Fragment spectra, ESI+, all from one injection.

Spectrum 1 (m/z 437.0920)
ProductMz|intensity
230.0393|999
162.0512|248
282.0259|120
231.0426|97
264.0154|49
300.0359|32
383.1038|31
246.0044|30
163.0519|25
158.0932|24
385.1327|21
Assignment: Tentative composition C20H18N2NaO8+. Confidence 0.87. RT 178 s.
Fragment ions: 230.0393 C10H9NNaO4+; 162.0512 C7H9NNaO2+

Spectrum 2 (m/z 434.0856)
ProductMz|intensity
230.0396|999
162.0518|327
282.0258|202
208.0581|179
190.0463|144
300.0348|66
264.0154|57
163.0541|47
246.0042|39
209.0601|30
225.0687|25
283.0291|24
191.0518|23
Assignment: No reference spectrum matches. Candidate ion formulas, none certain: C18H21NNaO8S+ (98% of fragment height). RT 178 s.

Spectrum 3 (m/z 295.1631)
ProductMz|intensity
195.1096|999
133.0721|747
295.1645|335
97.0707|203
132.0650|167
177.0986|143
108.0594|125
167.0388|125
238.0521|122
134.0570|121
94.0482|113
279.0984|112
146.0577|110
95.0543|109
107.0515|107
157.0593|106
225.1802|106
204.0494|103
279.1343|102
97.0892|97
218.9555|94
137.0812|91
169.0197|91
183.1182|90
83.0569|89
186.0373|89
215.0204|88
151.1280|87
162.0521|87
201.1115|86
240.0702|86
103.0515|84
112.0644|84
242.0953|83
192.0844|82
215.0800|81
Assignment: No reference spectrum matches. Candidate ion formulas, none certain: C15H23N2O4+ (49% of fragment height). Fragments with one fitting formula: 132.0650 C5H10NO3+. RT 181 s.

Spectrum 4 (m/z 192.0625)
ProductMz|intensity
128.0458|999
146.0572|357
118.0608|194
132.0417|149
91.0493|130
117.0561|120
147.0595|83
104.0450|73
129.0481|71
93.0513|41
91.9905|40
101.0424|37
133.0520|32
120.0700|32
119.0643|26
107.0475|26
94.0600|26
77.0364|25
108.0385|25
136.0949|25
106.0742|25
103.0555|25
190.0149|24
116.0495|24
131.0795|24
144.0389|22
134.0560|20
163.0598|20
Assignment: Tentative composition C8H11NNaO3+. This ion alone may not settle the call. Confidence 0.77. RT 185 s.
Fragment ions: 128.0458 C7H7NNa+ (CH2O2 + H2O lost); 118.0608 C6H9NNa+ (C2H2O3 lost); 117.0561 C8H7N+•; 104.0450 C5H7NNa+ (C3H4O3 lost)

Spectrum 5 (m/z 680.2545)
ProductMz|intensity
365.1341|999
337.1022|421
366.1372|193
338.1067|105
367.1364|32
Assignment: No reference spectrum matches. Candidate ion formulas, none certain: C32H42NO15+ (96% of fragment height). RT 188 s.

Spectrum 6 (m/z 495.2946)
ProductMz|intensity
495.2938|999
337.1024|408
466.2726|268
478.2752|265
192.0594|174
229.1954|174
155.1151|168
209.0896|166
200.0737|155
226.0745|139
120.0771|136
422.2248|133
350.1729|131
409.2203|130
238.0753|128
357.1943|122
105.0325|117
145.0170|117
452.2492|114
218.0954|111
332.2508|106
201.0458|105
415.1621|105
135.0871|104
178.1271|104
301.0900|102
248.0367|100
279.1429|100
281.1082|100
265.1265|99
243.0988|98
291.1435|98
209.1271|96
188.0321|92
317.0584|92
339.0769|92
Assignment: Likely formula C28H38N4O4 ([M+H]+, ion C28H39N4O4+). This scan alone may not settle the call. Confidence 0.87. RT 189 s.
Ranked candidates for C28H38N4O4 [M+H]+: O=C1CC2NCCCNCCCCN(CCCN1)C(=O)CCc1ccc(O)c(c1)Oc1ccc2cc1 (in silico) 0.11; O=C1CC2NCCCNCCCCN(CCCN1)C(=O)C(Cc1ccc(O)cc1)c1cc2ccc1O (in silico) 0.03; not listed 0.86
Fragment ions: 495.2938 precursor; 452.2492 C26H34N3O4+ (C2H5N lost); 422.2248 C24H30N4O3+•; 350.1729 C22H24NO3+; 337.1024 C18H15N3O4+•; 301.0900 C14H13N4O4+; 279.1429 C13H19N4O3+; 265.1265 C12H17N4O3+; 243.0988 C15H15O3+; 238.0753 C19H10+•; 226.0745 C18H10+•; 218.0954 C16H12N+; 209.1271 C11H17N2O2+; 209.0896 C10H13N2O3+; 188.0321 C10H6NO3+; 155.1151 C8H15N2O+; 105.0325 C7H5O+

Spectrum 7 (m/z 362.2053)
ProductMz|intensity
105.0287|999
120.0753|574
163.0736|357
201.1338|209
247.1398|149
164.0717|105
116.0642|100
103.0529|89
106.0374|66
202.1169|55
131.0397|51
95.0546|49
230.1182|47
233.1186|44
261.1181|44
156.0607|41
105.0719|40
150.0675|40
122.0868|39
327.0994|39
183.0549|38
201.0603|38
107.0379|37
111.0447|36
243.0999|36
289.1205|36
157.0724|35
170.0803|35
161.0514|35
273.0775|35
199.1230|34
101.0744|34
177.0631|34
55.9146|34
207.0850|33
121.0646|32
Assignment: Tentative composition C19H28N3O4+. Confidence 0.54. RT 199 s.
Fragment ions: 247.1398 C14H19N2O2+; 202.1169 C8H16N3O3+; 163.0736 C10H11O2+; 120.0753 C3H10N3O2+; 105.0287 C2H5N2O3+; 103.0529 C8H7+

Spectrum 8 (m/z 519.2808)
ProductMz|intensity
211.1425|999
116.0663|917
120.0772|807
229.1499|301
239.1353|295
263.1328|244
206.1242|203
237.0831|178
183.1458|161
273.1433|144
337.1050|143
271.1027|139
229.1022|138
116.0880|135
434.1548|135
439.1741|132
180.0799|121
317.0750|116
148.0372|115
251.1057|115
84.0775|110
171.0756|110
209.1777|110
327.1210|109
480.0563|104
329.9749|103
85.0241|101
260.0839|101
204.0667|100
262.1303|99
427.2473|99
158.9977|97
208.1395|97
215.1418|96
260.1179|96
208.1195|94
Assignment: Likely formula C26H38N4O7 ([M+H]+, ion C26H39N4O7+). This scan alone may not settle the call. Confidence 0.87. RT 216 s.
Fragment ions: 327.1210 C19H19O5+; 317.0750 C15H13N2O6+; 271.1027 C12H17NO6+•; 263.1328 C9H19N4O5+; 262.1303 C17H16N3+; 260.0839 C9H14N3O6+; 239.1353 C12H19N2O3+; 237.0831 C11H13N2O4+; 229.1022 C9H15N3O4+•; 215.1418 C15H19O+; 211.1425 C11H19N2O2+; 180.0799 C13H10N+; 171.0756 C7H11N2O3+; 148.0372 C8H6NO2+

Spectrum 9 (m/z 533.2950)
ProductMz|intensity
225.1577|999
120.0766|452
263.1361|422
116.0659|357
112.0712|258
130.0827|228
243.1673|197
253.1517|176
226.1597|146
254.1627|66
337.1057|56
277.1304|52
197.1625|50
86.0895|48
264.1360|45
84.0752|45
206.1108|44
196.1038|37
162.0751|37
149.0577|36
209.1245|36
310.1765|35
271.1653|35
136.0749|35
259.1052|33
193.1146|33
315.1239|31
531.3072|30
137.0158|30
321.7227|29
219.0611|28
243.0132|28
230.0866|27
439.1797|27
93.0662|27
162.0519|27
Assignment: Likely formula C27H40N4O7 ([M+H]+, ion C27H41N4O7+). This scan alone may not settle the call. Confidence 0.85. RT 217 s.
Fragment ions: 277.1304 C18H17N2O+; 264.1360 C18H18NO+; 263.1361 C14H19N2O3+; 254.1627 C16H20N3+; 253.1517 C13H21N2O3+; 243.1673 C12H23N2O3+; 225.1577 C12H21N2O2+; 206.1108 C7H16N3O4+; 197.1625 C11H21N2O+

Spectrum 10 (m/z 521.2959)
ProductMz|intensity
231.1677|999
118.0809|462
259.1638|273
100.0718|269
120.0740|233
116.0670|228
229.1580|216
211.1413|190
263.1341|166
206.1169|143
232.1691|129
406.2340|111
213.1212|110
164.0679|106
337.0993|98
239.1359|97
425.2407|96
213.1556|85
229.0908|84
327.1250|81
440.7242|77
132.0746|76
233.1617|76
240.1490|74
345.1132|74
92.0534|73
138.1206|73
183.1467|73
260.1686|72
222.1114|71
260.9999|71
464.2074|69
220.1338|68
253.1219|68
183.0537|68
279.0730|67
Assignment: Tentative composition C26H41N4O7+. Confidence 0.66. RT 217 s.
Fragment ions: 425.2407 C25H33N2O4+ (CH8N2O3 lost); 406.2340 C24H30N4O2+•; 337.0993 C15H17N2O7+; 327.1250 C13H19N4O6+; 279.0730 C16H11N2O3+; 259.1638 C12H23N2O4+; 239.1359 C12H19N2O3+; 233.1617 C14H21N2O+; 231.1677 C11H23N2O3+; 229.0908 C8H13N4O4+; 222.1114 C12H16NO3+; 213.1212 C10H17N2O3+; 211.1413 C11H19N2O2+; 183.1467 C10H19N2O+; 183.0537 C11H7N2O+; 164.0679 C9H10NO2+; 132.0746 C4H10N3O2+

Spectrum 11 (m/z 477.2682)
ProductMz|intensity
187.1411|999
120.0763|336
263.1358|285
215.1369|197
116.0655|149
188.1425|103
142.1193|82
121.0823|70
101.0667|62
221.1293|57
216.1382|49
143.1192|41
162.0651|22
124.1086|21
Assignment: Tentative composition C24H37N4O6+. This scan alone may not settle the call. Confidence 0.79. RT 220 s.
Fragment ions: 263.1358 C14H19N2O3+; 221.1293 C17H17+; 215.1369 C10H19N2O3+; 187.1411 C9H19N2O2+; 120.0763 C3H10N3O2+

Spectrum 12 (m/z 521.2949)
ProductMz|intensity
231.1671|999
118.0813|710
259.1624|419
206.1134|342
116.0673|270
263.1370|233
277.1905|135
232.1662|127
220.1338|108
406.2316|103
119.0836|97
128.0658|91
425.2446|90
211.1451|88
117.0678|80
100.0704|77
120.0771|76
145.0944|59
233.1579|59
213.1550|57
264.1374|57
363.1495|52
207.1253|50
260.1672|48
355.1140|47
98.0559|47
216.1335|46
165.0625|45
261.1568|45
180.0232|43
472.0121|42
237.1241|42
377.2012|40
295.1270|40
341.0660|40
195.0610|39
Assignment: Tentative composition C26H41N4O7+. Confidence 0.66. RT 220 s.
Fragment ions: 363.1495 C18H23N2O6+; 277.1905 C21H25+; 263.1370 C14H19N2O3+; 261.1568 C15H21N2O2+; 259.1624 C12H23N2O4+; 237.1241 C17H17O+; 233.1579 C9H21N4O3+; 232.1662 C15H22NO+; 231.1671 C11H23N2O3+; 211.1451 C16H19+; 180.0232 C3H6N3O6+

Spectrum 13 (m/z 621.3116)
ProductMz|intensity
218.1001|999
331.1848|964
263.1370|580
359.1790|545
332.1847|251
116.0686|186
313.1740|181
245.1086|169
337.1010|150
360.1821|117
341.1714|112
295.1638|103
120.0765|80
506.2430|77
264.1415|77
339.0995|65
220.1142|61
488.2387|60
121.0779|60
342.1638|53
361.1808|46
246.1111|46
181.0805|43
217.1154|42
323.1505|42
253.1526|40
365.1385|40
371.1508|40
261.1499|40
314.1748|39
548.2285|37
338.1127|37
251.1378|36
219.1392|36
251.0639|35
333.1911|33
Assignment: Likely formula C30H44N4O10 ([M+H]+, ion C30H45N4O10+). Confidence 0.84. RT 235 s.
Fragment ions: 506.2430 C25H36N3O8+; 332.1847 C22H24N2O+•; 313.1740 C15H25N2O5+; 295.1638 C15H23N2O4+; 263.1370 C14H19N2O3+; 218.1001 C9H16NO5+; 217.1154 C9H17N2O4+; 181.0805 C5H13N2O5+; 116.0686 C5H10NO2+

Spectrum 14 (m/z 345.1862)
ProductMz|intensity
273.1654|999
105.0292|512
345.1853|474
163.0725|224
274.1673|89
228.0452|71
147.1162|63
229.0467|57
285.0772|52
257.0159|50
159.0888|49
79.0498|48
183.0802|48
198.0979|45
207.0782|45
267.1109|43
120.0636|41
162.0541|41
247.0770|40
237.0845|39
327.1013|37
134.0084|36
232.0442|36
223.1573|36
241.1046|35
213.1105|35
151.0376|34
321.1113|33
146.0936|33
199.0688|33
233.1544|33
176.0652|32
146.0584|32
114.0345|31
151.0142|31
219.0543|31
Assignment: Likely formula C15H30O7 ([M+Na]+, ion C15H30NaO7+). This scan alone may not settle the call. Confidence 0.86. RT 237 s.
Ranked candidates for C15H30O7 [M+Na]+: CCCCOCCOCCOCCOCCOCCC(=O)O 0.21; CC(O)COC(C)COC(C)COC(C)COCCC(=O)O 0.06; CC(O)COC(C)COC(C)COC(C)COC(C)C(=O)O (in silico) 0.05; not listed 0.68
Fragment ions: 345.1853 precursor; 247.0770 C8H16NaO7+ (C7H14 lost); 163.0725 C10H11O2+; 147.1162 C11H15+

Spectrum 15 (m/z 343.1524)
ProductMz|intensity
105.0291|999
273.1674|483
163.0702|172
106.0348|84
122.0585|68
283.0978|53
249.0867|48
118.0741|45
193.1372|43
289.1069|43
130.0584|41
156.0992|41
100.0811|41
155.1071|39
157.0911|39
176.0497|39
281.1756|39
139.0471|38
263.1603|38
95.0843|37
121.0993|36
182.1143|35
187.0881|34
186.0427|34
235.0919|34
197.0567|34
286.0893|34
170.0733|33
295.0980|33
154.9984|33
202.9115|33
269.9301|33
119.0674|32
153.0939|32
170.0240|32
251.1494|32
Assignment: Ion formula C20H23O5+; adduct and structure open. This scan alone may not settle the call. Some main peaks are unassigned, so the spectrum may be mixed. RT 239 s.

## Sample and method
Organism: Mus musculus
MS platform: maXis
Strain: C57BL/6NHsd
Material: feces
Project: Letrozole Treated Mice Fecal Metabolome
